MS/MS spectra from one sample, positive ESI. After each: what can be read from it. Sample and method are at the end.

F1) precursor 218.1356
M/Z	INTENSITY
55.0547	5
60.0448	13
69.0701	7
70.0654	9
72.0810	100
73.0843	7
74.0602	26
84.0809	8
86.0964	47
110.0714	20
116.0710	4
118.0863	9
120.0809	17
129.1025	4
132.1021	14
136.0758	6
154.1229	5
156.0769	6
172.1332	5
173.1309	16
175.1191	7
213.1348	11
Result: No annotation. Retention time: 1.4 min.

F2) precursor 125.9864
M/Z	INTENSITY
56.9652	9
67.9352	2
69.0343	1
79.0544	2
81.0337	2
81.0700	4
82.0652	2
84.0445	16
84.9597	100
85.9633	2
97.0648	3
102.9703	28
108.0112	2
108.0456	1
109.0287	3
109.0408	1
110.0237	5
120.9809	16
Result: Probably not a sample metabolite as such: calcium adduct ion, CaC3H4NO2+. Retention time: 1.4 min.

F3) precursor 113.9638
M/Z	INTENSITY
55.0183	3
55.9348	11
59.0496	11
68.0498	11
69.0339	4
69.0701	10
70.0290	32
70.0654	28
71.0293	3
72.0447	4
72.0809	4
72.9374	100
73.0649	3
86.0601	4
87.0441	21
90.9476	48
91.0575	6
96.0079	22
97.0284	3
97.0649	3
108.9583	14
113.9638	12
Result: Probably not a sample metabolite as such: iron adduct ion, FeC2H4NO+. Retention time: 1.4 min.

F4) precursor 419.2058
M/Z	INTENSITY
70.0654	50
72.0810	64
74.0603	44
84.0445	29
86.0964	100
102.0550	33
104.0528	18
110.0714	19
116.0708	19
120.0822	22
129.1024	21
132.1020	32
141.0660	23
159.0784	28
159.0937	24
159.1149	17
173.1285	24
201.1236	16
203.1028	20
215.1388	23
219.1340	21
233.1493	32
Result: Fragments with one fitting formula: 141.0660 C6H9N2O2+, 116.0708 C5H10NO2+, 102.0550 C4H8NO2+, 86.0964 C5H12N+, 84.0445 C4H6NO+, 74.0603 C3H8NO+, 72.0810 C4H10N+, 70.0654 C4H8N+. Retention time: 1.4 min.

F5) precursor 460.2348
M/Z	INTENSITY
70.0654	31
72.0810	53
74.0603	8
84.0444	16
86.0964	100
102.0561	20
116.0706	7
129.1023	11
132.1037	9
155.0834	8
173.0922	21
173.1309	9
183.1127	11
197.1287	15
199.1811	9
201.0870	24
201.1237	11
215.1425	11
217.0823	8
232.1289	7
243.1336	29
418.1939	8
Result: Fragments with one fitting formula: 116.0706 C5H10NO2+, 86.0964 C5H12N+, 84.0444 C4H6NO+, 74.0603 C3H8NO+, 72.0810 C4H10N+, 70.0654 C4H8N+. Retention time: 1.4 min.

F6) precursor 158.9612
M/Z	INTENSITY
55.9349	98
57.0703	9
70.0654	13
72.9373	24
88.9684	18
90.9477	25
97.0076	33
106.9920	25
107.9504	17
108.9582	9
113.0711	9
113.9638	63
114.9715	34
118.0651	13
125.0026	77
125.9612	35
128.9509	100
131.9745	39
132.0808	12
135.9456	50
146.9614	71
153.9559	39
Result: Likely inorganic or metal-containing ion. Retention time: 1.4 min.

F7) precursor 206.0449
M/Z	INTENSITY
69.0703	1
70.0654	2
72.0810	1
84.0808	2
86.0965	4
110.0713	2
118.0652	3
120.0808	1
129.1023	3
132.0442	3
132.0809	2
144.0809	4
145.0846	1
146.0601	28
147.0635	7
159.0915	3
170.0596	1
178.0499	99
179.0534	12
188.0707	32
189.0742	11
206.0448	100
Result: Likely xanthurenic acid, O=C(O)c1cc(O)c2cccc(O)c2n1 (C10H7NO4, [M+H]+). Class: Quinolines and derivatives. Retention time: 1.5 min.
Assigned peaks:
  178.0499 = C9H8NO3+ (loss of CO)
  206.0448 = C10H8NO4+ precursor
Possible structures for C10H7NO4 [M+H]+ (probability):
  xanthurenic acid, O=C(O)c1cc(O)c2cccc(O)c2n1 75%
  other 25%

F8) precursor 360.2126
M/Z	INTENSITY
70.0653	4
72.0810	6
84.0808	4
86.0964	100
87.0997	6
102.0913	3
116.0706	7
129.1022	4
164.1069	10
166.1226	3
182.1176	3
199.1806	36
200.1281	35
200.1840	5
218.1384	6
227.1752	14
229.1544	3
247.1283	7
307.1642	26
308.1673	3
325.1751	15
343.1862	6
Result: [M+H]+ of C16H29N3O6; a weak lead is Leu-Leu-Asp, CC(C)CC(N)C(=O)NC(CC(C)C)C(=O)NC(CC(=O)O)C(=O)O or something close to it. Retention time: 1.5 min.
Assigned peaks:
  70.0653 = C4H8N+
  72.0810 = C4H10N+
  84.0808 = C5H10N+
  86.0964 = C5H12N+
  116.0706 = C5H10NO2+
  164.1069 = C10H14NO+
  199.1806 = C11H23N2O+
  200.1281 = C10H18NO3+
  218.1384 = C10H20NO4+
  227.1752 = C12H23N2O2+
  247.1283 = C10H19N2O5+
  307.1642 = C16H23N2O4+ (loss of 2 H2O + NH3)
  325.1751 = C16H25N2O5+ (loss of H2O + NH3)
  343.1862 = C16H27N2O6+ (loss of NH3)
Possible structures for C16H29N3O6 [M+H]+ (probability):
  Leu-Leu-Asp, CC(C)CC(N)C(=O)NC(CC(C)C)C(=O)NC(CC(=O)O)C(=O)O 30%
  Leu-Ile-Asp, CCC(C)C(NC(=O)C(N)CC(C)C)C(=O)NC(CC(=O)O)C(=O)O 7%
  Ile-Leu-Asp, CCC(C)C(N)C(=O)NC(CC(C)C)C(=O)NC(CC(=O)O)C(=O)O 5%
  Ile-Ile-Asp, CCC(C)C(N)C(=O)NC(C(=O)NC(CC(=O)O)C(=O)O)C(C)CC 5%
  other 53%

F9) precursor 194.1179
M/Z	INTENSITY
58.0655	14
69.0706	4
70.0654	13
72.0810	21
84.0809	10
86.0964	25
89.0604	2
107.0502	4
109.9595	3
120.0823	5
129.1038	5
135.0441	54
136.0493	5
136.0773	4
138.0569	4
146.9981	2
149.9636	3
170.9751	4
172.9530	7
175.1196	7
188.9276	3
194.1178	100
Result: Ion C11H16NO2+, likely [M+H]+ of C11H15NO2; structure open. Retention time: 1.5 min.
Assigned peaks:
  58.0655 = C3H8N+
  69.0706 = C5H9+
  70.0654 = C4H8N+
  72.0810 = C4H10N+
  84.0809 = C5H10N+
  86.0964 = C5H12N+
  135.0441 = C8H7O2+ (loss of C3H9N)
  194.1178 = C11H16NO2+ precursor

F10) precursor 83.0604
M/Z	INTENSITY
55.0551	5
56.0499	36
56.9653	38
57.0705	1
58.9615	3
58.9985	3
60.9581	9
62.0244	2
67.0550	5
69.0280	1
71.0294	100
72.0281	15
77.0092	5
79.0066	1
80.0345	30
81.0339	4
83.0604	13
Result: Best ion formula, uncertain: C4H7N2+. The call may need more than this one scan. Some main peaks are unassigned, so the spectrum may be mixed. Retention time: 1.5 min.

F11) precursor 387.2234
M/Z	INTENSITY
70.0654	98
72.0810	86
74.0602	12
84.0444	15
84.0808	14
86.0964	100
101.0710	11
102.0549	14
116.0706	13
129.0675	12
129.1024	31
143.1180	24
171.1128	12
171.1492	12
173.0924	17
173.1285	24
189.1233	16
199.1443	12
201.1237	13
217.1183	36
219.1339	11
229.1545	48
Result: Best ion formula, uncertain: C17H31N4O6+. Another ion of the same compound would help confirm this. Retention time: 1.5 min.
Assigned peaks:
  70.0654 = C4H8N+
  72.0810 = C4H10N+
  74.0602 = C3H8NO+
  84.0444 = C4H6NO+
  84.0808 = C5H10N+
  86.0964 = C5H12N+
  101.0710 = C4H9N2O+
  102.0549 = C4H8NO2+
  116.0706 = C5H10NO2+
  129.1024 = C6H13N2O+
  143.1180 = C7H15N2O+
  171.1128 = C8H15N2O2+
  171.1492 = C9H19N2O+
  173.0924 = C7H13N2O3+
  173.1285 = C8H17N2O2+
  189.1233 = C8H17N2O3+
  199.1443 = C10H19N2O2+
  201.1237 = C9H17N2O3+
  217.1183 = C9H17N2O4+
  219.1339 = C9H19N2O4+
  229.1545 = C11H21N2O3+

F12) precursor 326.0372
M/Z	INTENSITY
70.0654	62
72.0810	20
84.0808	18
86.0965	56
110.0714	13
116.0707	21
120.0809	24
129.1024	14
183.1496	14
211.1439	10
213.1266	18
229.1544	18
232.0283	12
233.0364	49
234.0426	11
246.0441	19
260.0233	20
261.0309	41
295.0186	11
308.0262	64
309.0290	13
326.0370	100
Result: Likely Urothion, CSc1c(C(O)CO)sc2nc3nc(N)[nH]c(=O)c3nc12 (C11H11N5O3S2, [M+H]+). Class: Pteridines and derivatives. Retention time: 1.5 min.
Assigned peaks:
  70.0654 = C4H8N+
  110.0714 = C5H8N3+
  120.0809 = C8H10N+
  232.0283 = C9H6N5OS+ (loss of C2H6O2S)
  233.0364 = C9H7N5OS+•
  246.0441 = C10H8N5OS+ (loss of CH4O2S)
  260.0233 = C10H6N5O2S+ (loss of CH6OS)
  261.0309 = C10H7N5O2S+•
  295.0186 = C10H9N5O2S2+•
  308.0262 = C11H10N5O2S2+ (loss of H2O)
  326.0370 = C11H12N5O3S2+ precursor
Possible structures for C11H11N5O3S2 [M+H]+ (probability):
  Urothion, CSc1c(C(O)CO)sc2nc3nc(N)[nH]c(=O)c3nc12 75%
  other 25%

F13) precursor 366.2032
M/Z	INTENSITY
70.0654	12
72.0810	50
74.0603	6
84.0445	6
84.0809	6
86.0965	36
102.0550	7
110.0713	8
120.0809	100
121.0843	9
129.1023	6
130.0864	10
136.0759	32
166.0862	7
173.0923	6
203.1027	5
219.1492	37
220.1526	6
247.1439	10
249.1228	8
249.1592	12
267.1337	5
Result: [M+H]+ of C18H27N3O5; a weak lead is Val-Phe-Thr, CC(C)C(N)C(=O)NC(Cc1ccccc1)C(=O)NC(C(=O)O)C(C)O or something close to it. Class: Polypeptides. Retention time: 1.6 min.
Assigned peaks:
  70.0654 = C4H8N+
  72.0810 = C4H10N+
  74.0603 = C3H8NO+
  84.0445 = C4H6NO+
  84.0809 = C5H10N+
  86.0965 = C5H12N+
  102.0550 = C4H8NO2+
  110.0713 = C5H8N3+
  120.0809 = C8H10N+
  129.1023 = C6H13N2O+
  130.0864 = C6H12NO2+
  136.0759 = C8H10NO+
  166.0862 = C9H12NO2+
  173.0923 = C7H13N2O3+
  203.1027 = C8H15N2O4+
  219.1492 = C13H19N2O+
  247.1439 = C14H19N2O2+
  249.1228 = C13H17N2O3+
  249.1592 = C14H21N2O2+
  267.1337 = C13H19N2O4+ (loss of C5H9NO)
Possible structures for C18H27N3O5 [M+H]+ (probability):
  Val-Phe-Thr, CC(C)C(N)C(=O)NC(Cc1ccccc1)C(=O)NC(C(=O)O)C(C)O 70%
  other 30%

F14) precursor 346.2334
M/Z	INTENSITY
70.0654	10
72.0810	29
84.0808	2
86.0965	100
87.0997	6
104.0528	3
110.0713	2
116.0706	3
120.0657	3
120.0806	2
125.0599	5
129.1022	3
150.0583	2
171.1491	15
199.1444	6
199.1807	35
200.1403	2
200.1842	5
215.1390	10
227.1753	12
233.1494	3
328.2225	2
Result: [M+H]+ of C16H31N3O5; a weak lead is Leu-Leu-Thr, CC(C)CC(N)C(=O)NC(CC(C)C)C(=O)NC(C(=O)O)C(C)O or something close to it. Class: Polypeptides. Retention time: 1.6 min.
Assigned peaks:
  70.0654 = C4H8N+
  72.0810 = C4H10N+
  86.0965 = C5H12N+
  125.0599 = C7H9O2+
  171.1491 = C9H19N2O+
  199.1444 = C10H19N2O2+
  199.1807 = C11H23N2O+
  215.1390 = C10H19N2O3+
  227.1753 = C12H23N2O2+

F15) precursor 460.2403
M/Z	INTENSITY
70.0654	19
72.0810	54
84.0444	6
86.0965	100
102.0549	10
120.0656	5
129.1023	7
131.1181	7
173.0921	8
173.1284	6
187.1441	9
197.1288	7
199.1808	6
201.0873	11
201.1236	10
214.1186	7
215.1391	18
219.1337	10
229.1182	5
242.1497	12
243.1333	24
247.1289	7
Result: Ion C19H34N5O8+, likely [M+H]+ of C19H33N5O8; structure open. A better scan would help confirm this. Retention time: 1.6 min.
Assigned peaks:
  70.0654 = C4H8N+
  72.0810 = C4H10N+
  84.0444 = C4H6NO+
  86.0965 = C5H12N+
  102.0549 = C4H8NO2+
  120.0656 = C4H10NO3+
  129.1023 = C6H13N2O+
  131.1181 = C6H15N2O+
  173.0921 = C7H13N2O3+
  173.1284 = C8H17N2O2+
  187.1441 = C9H19N2O2+
  197.1288 = C10H17N2O2+
  199.1808 = C11H23N2O+
  201.0873 = C8H13N2O4+
  201.1236 = C9H17N2O3+
  214.1186 = C9H16N3O3+
  215.1391 = C10H19N2O3+
  219.1337 = C9H19N2O4+
  229.1182 = C10H17N2O4+
  242.1497 = C11H20N3O3+
  243.1333 = C11H19N2O4+
  247.1289 = C10H19N2O5+

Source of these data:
Sample origin: Mus musculus
MS platform: Q-Exactive
Preparation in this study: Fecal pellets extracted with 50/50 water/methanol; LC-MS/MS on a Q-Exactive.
Extract: 50/50 water/methanol
Genotype: LDLR knockout
Treatment: intermittent hypoxia (IHH)
Medium: high-fat diet
Time: collection 3
Latitude and longitude as deposited: 32.84 N, 117.26 W
Setting: In chamber
Cage: 1
Dose: 8 weeks
Material: feces
Project: Mouse Fecal Metabolites
Keywords: Mouse, Fecal, Feces
